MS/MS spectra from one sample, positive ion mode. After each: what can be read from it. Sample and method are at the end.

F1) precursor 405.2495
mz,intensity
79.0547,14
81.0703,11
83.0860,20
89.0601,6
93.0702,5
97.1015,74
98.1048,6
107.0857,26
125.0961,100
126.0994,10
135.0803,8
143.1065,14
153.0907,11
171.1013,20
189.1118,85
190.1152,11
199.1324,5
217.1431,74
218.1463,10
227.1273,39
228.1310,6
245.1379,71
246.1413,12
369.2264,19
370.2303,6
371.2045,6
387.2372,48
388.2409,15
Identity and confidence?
Tentative composition C20H37O8+. Retention time: 3.8 min.
Assigned peaks: 79.0547: C6H7+ | 81.0703: C6H9+ | 83.0860: C6H11+ | 89.0601: C4H9O2+ | 93.0702: C7H9+ | 97.1015: C7H13+ | 107.0857: C8H11+ | 125.0961: C8H13O+ | 135.0803: C9H11O+ | 143.1065: C8H15O2+ | 153.0907: C9H13O2+ | 171.1013: C9H15O3+ | 189.1118: C9H17O4+ | 199.1324: C11H19O3+ | 217.1431: C11H21O4+ (loss of C9H16O4) | 227.1273: C12H19O4+ (loss of C8H18O4) | 245.1379: C12H21O5+ (loss of C8H16O3) | 369.2264: C20H33O6+ (loss of 2 H2O) | 387.2372: C20H35O7+ (loss of H2O)

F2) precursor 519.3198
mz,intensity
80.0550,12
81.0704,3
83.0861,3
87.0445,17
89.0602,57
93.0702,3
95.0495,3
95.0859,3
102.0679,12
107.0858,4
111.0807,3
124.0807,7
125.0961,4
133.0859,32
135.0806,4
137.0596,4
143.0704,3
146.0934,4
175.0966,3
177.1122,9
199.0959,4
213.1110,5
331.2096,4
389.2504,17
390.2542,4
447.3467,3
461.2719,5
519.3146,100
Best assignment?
Small ions: 143.0704 C7H11O3+, 135.0806 C9H11O+, 111.0807 C7H11O+, 107.0858 C8H11+, 95.0495 C6H7O+, 89.0602 C4H9O2+, 87.0445 C4H7O2+. Often a marker: 89.0602 (polyethylene glycol unit); isomers are possible. Retention time: 3.9 min.

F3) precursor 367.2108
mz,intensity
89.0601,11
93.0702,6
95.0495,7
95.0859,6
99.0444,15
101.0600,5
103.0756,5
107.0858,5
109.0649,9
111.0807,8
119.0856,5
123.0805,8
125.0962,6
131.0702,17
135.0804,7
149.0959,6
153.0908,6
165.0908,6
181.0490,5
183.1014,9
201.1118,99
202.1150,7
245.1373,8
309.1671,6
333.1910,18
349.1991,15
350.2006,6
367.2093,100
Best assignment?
Formula candidates: C20H31O6+ (72% of fragment height). Under C20H31O6+: main product ions: 201.1118 C10H17O4+, 183.1014 C10H15O3+, 181.0490 C9H9O4+, 165.0908 C10H13O2+, 153.0908 C9H13O2+, 149.0959 C10H13O+, 135.0804 C9H11O+, 131.0702 C6H11O3+, 125.0962 C8H13O+, 123.0805 C8H11O+, 119.0856 C9H11+, 111.0807 C7H11O+, 109.0649 C7H9O+, 107.0858 C8H11+, 103.0756 C5H11O2+, 101.0600 C5H9O2+, 99.0444 C5H7O2+, 95.0859 C7H11+, 95.0495 C6H7O+, 93.0702 C7H9+, 89.0601 C4H9O2+. Retention time: 2.9 min.

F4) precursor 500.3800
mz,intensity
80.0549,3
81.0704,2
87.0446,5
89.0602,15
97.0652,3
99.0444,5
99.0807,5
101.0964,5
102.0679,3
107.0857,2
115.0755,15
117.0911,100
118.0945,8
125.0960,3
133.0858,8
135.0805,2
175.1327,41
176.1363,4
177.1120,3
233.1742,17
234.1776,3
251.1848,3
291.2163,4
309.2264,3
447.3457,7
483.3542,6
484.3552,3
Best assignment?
Likely PPG (8), CC(O)COC(C)COC(C)COC(C)COC(C)COC(C)COC(C)COC(C)CO (C24H50O9, [M+NH4]+). Likely class: Organooxygen compounds. Retention time: 4.0 min.
Assigned peaks: 87.0446: C4H7O2+ | 89.0602: C4H9O2+ (*COC(C)CO) | 99.0444: C5H7O2+ | 99.0807: C6H11O+ | 101.0964: C6H13O+ | 115.0755: C6H11O2+ | 117.0911: C6H13O2+ | 175.1327: C9H19O3+ | 233.1742: C12H25O4+ | 483.3542: C24H51O9+ (loss of NH3)
Possible structures for C24H50O9 [M+NH4]+ (probability): PPG (8), CC(O)COC(C)COC(C)COC(C)COC(C)COC(C)COC(C)COC(C)CO 0.74 | OCCCOCCCOCCCOCCCOCCCOCCCOCCCOCCCO 0.05 | CC(O)COC(C)COC(C)COC(C)COCC(C)OCC(C)OCC(C)OCC(C)O 0.04 | something else 0.17

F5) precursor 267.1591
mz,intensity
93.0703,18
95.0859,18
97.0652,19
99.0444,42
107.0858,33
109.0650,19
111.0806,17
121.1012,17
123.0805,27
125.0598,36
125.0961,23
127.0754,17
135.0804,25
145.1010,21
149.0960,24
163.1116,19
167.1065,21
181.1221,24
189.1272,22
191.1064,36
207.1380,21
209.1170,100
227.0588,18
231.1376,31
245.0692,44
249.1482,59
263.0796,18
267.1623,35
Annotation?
Ion C15H23O4+, likely [M+H]+ of C15H22O4; structure open. Retention time: 2.8 min.
Assigned peaks: 93.0703: C7H9+ (loss of C8H14O4) | 95.0859: C7H11+ (loss of C8H12O4) | 97.0652: C6H9O+ (loss of C9H14O3) | 99.0444: C5H7O2+ (loss of C10H16O2) | 107.0858: C8H11+ (loss of C7H12O4) | 109.0650: C7H9O+ (loss of C8H14O3) | 111.0806: C7H11O+ (loss of C8H12O3) | 121.1012: C9H13+ (loss of C6H10O4) | 123.0805: C8H11O+ (loss of C7H12O3) | 125.0598: C7H9O2+ (loss of C8H14O2) | 125.0961: C8H13O+ (loss of C7H10O3) | 127.0754: C7H11O2+ (loss of C8H12O2) | 135.0804: C9H11O+ (loss of C6H12O3) | 145.1010: C11H13+ (loss of C4H10O4) | 149.0960: C10H13O+ (loss of C5H10O3) | 163.1116: C11H15O+ (loss of C4H8O3) | 167.1065: C10H15O2+ (loss of C5H8O2) | 181.1221: C11H17O2+ (loss of C4H6O2) | 189.1272: C13H17O+ (loss of C2H6O3) | 191.1064: C12H15O2+ (loss of C3H8O2) | 207.1380: C13H19O2+ (loss of C2H4O2) | 209.1170: C12H17O3+ (loss of C3H6O) | 231.1376: C15H19O2+ (loss of 2 H2O) | 249.1482: C15H21O3+ (loss of H2O) | 267.1623: C15H23O4+ (precursor)

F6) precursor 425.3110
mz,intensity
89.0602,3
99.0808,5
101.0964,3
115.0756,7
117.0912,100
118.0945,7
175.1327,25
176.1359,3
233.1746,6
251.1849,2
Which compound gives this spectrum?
Tentatively PPG (7), CC(O)COC(C)COC(C)COC(C)COC(C)COC(C)COC(C)CO (C21H44O8, [M+H]+). Likely class: Organooxygen compounds. Retention time: 3.6 min.
Assigned peaks: 99.0808: C6H11O+ | 115.0756: C6H11O2+ | 117.0912: C6H13O2+ | 175.1327: C9H19O3+ | 233.1746: C12H25O4+ (loss of C9H20O4)
Possible structures for C21H44O8 [M+H]+ (probability): PPG (7), CC(O)COC(C)COC(C)COC(C)COC(C)COC(C)COC(C)CO 0.68 | CC(O)COCC(C)OCC(C)OCC(C)OCC(C)OCC(C)OCC(C)O 0.07 | OCCCOCCCOCCCOCCCOCCCOCCCOCCCO 0.06 | something else 0.19

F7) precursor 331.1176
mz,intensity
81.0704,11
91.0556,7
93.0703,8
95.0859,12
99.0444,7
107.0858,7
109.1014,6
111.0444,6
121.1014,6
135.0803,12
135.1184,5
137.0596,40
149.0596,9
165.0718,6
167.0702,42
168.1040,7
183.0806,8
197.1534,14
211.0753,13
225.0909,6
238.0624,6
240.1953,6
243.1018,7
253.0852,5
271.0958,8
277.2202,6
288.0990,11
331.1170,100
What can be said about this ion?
Ion C18H19O6+, likely [M+H]+ of C18H18O6; structure open. Retention time: 3.8 min.
Assigned peaks: 81.0704: C6H9+ | 93.0703: C7H9+ | 95.0859: C7H11+ | 99.0444: C5H7O2+ | 107.0858: C8H11+ | 109.1014: C8H13+ | 111.0444: C6H7O2+ | 121.1014: C9H13+ | 135.0803: C9H11O+ (loss of C9H8O5) | 137.0596: C8H9O2+ (loss of C10H10O4) | 149.0596: C9H9O2+ (loss of C9H10O4) | 167.0702: C9H11O3+ (loss of C9H8O3) | 183.0806: C13H11O+ (loss of C5H8O5) | 211.0753: C14H11O2+ (loss of C4H8O4) | 225.0909: C15H13O2+ (loss of C3H6O4) | 238.0624: C15H10O3+• | 243.1018: C15H15O3+ (loss of C3H4O3) | 253.0852: C16H13O3+ (loss of C2H6O3) | 271.0958: C16H15O4+ (loss of C2H4O2) | 288.0990: C16H16O5+• | 331.1170: C18H19O6+ (precursor)

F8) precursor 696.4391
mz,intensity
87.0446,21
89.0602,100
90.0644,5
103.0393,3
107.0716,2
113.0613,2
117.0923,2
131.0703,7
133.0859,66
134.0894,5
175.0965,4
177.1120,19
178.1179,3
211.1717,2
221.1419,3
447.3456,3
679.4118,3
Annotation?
Likely HO-PEG15-OH, OCCOCCOCCOCCOCCOCCOCCOCCOCCOCCOCCOCCOCCOCCOCCO (C30H62O16, [M+NH4]+). Retention time: 2.7 min.
Assigned peaks: 87.0446: C4H7O2+ | 89.0602: C4H9O2+ (*CCOCCO) | 131.0703: C6H11O3+ | 175.0965: C8H15O4+ | 177.1120: C8H17O4+ (*CCOCCOCCOCCO)
Possible structures for C30H62O16 [M+NH4]+ (probability): HO-PEG15-OH, OCCOCCOCCOCCOCCOCCOCCOCCOCCOCCOCCOCCOCCOCCOCCO 0.88 | something else 0.12

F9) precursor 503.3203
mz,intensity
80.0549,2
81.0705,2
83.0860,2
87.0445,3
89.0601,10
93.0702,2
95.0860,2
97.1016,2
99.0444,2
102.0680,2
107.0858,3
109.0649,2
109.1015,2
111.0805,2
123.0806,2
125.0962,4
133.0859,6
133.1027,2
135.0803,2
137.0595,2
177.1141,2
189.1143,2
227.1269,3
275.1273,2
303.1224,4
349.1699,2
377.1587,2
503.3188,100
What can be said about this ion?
Small ions: 125.0962 C8H13O+, 123.0806 C8H11O+, 111.0805 C7H11O+, 109.1015 C8H13+, 109.0649 C7H9O+, 107.0858 C8H11+, 99.0444 C5H7O2+, 97.1016 C7H13+, 95.0860 C7H11+, 93.0702 C7H9+, 89.0601 C4H9O2+, 87.0445 C4H7O2+, 83.0860 C6H11+, 81.0705 C6H9+. Often a marker: 89.0601 (polyethylene glycol unit); isomers are possible. Retention time: 4.1 min.

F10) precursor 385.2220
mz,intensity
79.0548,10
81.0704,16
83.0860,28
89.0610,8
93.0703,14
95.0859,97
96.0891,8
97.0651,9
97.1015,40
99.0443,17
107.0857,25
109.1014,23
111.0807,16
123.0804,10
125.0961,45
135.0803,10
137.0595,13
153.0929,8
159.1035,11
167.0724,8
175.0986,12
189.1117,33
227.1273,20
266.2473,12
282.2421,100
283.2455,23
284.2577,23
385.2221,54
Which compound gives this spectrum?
Tentative composition C20H33O7+. This ion alone may not settle the call. Retention time: 4.0 min.
Assigned peaks: 79.0548: C6H7+ | 81.0704: C6H9+ | 83.0860: C6H11+ | 93.0703: C7H9+ | 95.0859: C7H11+ | 97.0651: C6H9O+ | 97.1015: C7H13+ | 99.0443: C5H7O2+ | 107.0857: C8H11+ | 109.1014: C8H13+ | 111.0807: C7H11O+ | 123.0804: C8H11O+ | 125.0961: C8H13O+ | 135.0803: C9H11O+ | 137.0595: C8H9O2+ | 189.1117: C9H17O4+ (loss of C11H16O3) | 227.1273: C12H19O4+ (loss of C8H14O3) | 385.2221: C20H33O7+ (precursor)

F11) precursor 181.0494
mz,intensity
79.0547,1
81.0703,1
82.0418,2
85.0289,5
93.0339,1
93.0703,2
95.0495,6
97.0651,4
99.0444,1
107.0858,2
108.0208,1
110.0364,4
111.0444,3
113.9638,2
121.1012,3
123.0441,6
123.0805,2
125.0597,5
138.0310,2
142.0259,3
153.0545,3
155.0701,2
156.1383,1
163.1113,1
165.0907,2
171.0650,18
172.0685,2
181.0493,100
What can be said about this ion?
Tentatively Syringic acid, COc1cc(C(=O)O)cc(OC)c1O (C9H10O5, [M+H-H2O]+). Retention time: 2.9 min.
Assigned peaks: 79.0547: C6H7+ (loss of C3H2O4) | 81.0703: C6H9+ (loss of C3O4) | 85.0289: C4H5O2+ (loss of C5H4O2) | 93.0339: C6H5O+ (loss of C3H4O3) | 93.0703: C7H9+ (loss of C2O4) | 95.0495: C6H7O+ (loss of C3H2O3) | 97.0651: C6H9O+ (loss of C3O3) | 99.0444: C5H7O2+ (loss of C4H2O2) | 110.0364: C6H6O2+• | 111.0444: C6H7O2+ (loss of C3H2O2) | 123.0441: C7H7O2+ (loss of C2H2O2) | 125.0597: C7H9O2+ (loss of C2O2) | 138.0310: C7H6O3+• | 142.0259: C6H6O4+• | 153.0545: C8H9O3+ (loss of CO) | 181.0493: C9H9O4+ (precursor)
Possible structures for C9H10O5 [M+H-H2O]+ (probability): Syringic acid, COc1cc(C(=O)O)cc(OC)c1O 0.56 | 3-Hydroxy-4,5-dimethoxybenzoic acid, COc1cc(C(=O)O)cc(O)c1OC 0.04 | something else 0.40

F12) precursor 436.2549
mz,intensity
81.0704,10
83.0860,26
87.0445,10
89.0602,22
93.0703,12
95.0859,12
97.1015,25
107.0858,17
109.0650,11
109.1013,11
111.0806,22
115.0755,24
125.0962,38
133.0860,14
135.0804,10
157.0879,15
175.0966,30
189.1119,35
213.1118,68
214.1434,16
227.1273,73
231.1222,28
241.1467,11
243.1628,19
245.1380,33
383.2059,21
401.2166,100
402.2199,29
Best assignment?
Tentative composition C20H38NO9+. Retention time: 3.9 min.
Assigned peaks: 81.0704: C6H9+ | 83.0860: C6H11+ | 87.0445: C4H7O2+ | 89.0602: C4H9O2+ | 93.0703: C7H9+ | 95.0859: C7H11+ | 97.1015: C7H13+ | 107.0858: C8H11+ | 109.0650: C7H9O+ | 109.1013: C8H13+ | 111.0806: C7H11O+ | 115.0755: C6H11O2+ | 125.0962: C8H13O+ | 135.0804: C9H11O+ | 157.0879: C11H11N+• | 175.0966: C8H15O4+ | 189.1119: C9H17O4+ | 213.1118: C11H17O4+ | 214.1434: C11H20NO3+ | 227.1273: C12H19O4+ | 231.1222: C11H19O5+ | 245.1380: C12H21O5+ (loss of C8H17NO4) | 383.2059: C20H31O7+ (loss of 2 H2O + NH3) | 401.2166: C20H33O8+ (loss of H2O + NH3)

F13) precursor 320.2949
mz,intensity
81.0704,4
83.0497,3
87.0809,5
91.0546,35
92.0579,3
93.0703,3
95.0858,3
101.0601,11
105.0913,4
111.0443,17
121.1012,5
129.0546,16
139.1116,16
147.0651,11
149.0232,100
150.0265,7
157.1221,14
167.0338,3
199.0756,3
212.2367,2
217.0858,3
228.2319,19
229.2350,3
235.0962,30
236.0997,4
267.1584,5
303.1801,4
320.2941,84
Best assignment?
Ion formula C21H38NO+; adduct and structure open. This scan alone may not settle the call. Much of the strong signal is not assigned to this ion. Retention time: 4.0 min.

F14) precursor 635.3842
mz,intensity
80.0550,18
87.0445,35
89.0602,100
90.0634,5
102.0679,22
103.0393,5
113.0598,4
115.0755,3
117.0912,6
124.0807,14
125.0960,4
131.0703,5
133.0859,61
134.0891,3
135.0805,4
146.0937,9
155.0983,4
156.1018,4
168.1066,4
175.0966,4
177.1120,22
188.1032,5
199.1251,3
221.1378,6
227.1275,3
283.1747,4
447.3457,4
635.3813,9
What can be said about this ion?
Likely HO-PEG14-OH, OCCOCCOCCOCCOCCOCCOCCOCCOCCOCCOCCOCCOCCOCCO (C28H58O15, [M+H]+). Likely class: Organooxygen compounds. Retention time: 4.1 min.
Assigned peaks: 87.0445: C4H7O2+ | 89.0602: C4H9O2+ (*CCOCCO) | 103.0393: C4H7O3+ | 113.0598: C6H9O2+ | 117.0912: C6H13O2+ | 131.0703: C6H11O3+ | 135.0805: C9H11O+ | 175.0966: C8H15O4+ | 177.1120: C8H17O4+ (*CCOCCOCCOCCO) | 221.1378: C10H21O5+ (*CCOCCOCCOCCOCCO) | 635.3813: C28H59O15+ (precursor)
Possible structures for C28H58O15 [M+H]+ (probability): HO-PEG14-OH, OCCOCCOCCOCCOCCOCCOCCOCCOCCOCCOCCOCCOCCOCCO 0.78 | something else 0.22

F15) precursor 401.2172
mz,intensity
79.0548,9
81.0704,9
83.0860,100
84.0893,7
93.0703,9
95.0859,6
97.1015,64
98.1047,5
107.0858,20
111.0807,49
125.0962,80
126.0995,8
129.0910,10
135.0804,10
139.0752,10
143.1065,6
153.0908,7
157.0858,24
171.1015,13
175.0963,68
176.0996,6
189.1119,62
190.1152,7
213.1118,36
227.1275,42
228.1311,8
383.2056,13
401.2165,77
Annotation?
Tentative composition C20H33O8+. Retention time: 3.8 min.
Assigned peaks: 79.0548: C6H7+ | 81.0704: C6H9+ | 83.0860: C6H11+ | 93.0703: C7H9+ | 95.0859: C7H11+ | 97.1015: C7H13+ | 107.0858: C8H11+ | 111.0807: C7H11O+ | 125.0962: C8H13O+ | 129.0910: C7H13O2+ | 135.0804: C9H11O+ | 139.0752: C8H11O2+ | 143.1065: C8H15O2+ | 153.0908: C9H13O2+ | 157.0858: C8H13O3+ | 171.1015: C9H15O3+ | 175.0963: C8H15O4+ | 189.1119: C9H17O4+ | 213.1118: C11H17O4+ (loss of C9H16O4) | 227.1275: C12H19O4+ (loss of C8H14O4) | 383.2056: C20H31O7+ (loss of H2O) | 401.2165: C20H33O8+ (precursor)

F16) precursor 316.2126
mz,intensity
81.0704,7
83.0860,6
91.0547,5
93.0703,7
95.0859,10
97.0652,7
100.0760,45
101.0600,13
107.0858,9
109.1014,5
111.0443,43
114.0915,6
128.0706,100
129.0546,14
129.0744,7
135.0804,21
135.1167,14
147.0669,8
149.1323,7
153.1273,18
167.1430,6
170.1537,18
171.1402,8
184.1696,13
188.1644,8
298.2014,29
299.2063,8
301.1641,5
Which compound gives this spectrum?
Ion C16H30NO5+, likely [M+H]+ of C16H29NO5; structure open. Retention time: 3.9 min.
Assigned peaks: 81.0704: C6H9+ | 83.0860: C6H11+ | 91.0547: C7H7+ | 93.0703: C7H9+ | 95.0859: C7H11+ | 97.0652: C6H9O+ | 100.0760: C5H10NO+ | 101.0600: C5H9O2+ | 107.0858: C8H11+ | 109.1014: C8H13+ | 111.0443: C6H7O2+ | 114.0915: C6H12NO+ | 128.0706: C6H10NO2+ (loss of C10H20O3) | 129.0546: C6H9O3+ (loss of C10H21NO2) | 135.0804: C9H11O+ (loss of C7H19NO4) | 135.1167: C10H15+ (loss of C6H15NO5) | 149.1323: C11H17+ (loss of C5H13NO5) | 153.1273: C10H17O+ (loss of C6H13NO4) | 167.1430: C11H19O+ (loss of C5H11NO4) | 170.1537: C10H20NO+ (loss of C6H10O4) | 184.1696: C11H22NO+ (loss of C5H8O4) | 188.1644: C10H22NO2+ (loss of C6H8O3) | 298.2014: C16H28NO4+ (loss of H2O)

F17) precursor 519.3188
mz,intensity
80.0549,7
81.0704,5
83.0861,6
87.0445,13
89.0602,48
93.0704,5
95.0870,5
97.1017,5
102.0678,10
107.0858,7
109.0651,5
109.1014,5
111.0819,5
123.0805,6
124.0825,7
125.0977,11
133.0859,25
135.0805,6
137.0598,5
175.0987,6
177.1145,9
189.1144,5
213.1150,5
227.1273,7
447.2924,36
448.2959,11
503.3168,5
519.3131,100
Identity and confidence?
Small ions: 109.1014 C8H13+, 109.0651 C7H9O+, 107.0858 C8H11+, 97.1017 C7H13+, 93.0704 C7H9+, 89.0602 C4H9O2+, 87.0445 C4H7O2+, 83.0861 C6H11+, 81.0704 C6H9+. Often a marker: 89.0602 (polyethylene glycol unit); isomers are possible. Retention time: 4.0 min.

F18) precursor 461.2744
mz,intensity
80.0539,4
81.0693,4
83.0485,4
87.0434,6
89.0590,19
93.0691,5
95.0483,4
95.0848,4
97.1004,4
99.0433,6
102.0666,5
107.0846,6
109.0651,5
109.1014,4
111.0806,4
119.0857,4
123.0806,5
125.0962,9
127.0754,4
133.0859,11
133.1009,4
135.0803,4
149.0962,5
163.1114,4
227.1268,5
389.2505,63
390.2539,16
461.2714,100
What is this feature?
Small ions: 149.0962 C10H13O+, 125.0962 C8H13O+, 123.0806 C8H11O+, 119.0857 C9H11+, 111.0806 C7H11O+, 109.1014 C8H13+, 109.0651 C7H9O+, 89.0590 C4H9O2+, 87.0434 C4H7O2+, 81.0693 C6H9+. Often a marker: 89.0590 (polyethylene glycol unit); isomers are possible. Retention time: 3.7 min.

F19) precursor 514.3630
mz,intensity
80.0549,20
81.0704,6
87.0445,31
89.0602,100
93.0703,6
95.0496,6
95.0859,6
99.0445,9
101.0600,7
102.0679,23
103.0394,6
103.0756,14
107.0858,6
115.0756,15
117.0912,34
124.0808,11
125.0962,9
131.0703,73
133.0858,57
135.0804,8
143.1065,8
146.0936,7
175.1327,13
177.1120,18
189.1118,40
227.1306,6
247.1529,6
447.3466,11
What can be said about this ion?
Small ions: 125.0962 C8H13O+, 117.0912 C6H13O2+, 115.0756 C6H11O2+, 107.0858 C8H11+, 103.0756 C5H11O2+, 103.0394 C4H7O3+, 101.0600 C5H9O2+, 99.0445 C5H7O2+, 95.0859 C7H11+, 95.0496 C6H7O+, 93.0703 C7H9+, 89.0602 C4H9O2+, 87.0445 C4H7O2+, 81.0704 C6H9+. Often a marker: 89.0602 (polyethylene glycol unit); isomers are possible. Retention time: 3.9 min.

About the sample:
Source given for the study: environmental samples
Instrument: Q Exactive
Preparation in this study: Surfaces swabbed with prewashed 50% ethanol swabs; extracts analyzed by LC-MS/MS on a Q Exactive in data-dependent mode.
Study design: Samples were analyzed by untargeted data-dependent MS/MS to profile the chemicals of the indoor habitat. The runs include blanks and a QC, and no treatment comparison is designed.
Extract: 50% ethanol swab
Material: surface swab
Setting: roommates apartment
Title: MS Human Habitat Group 4
MassIVE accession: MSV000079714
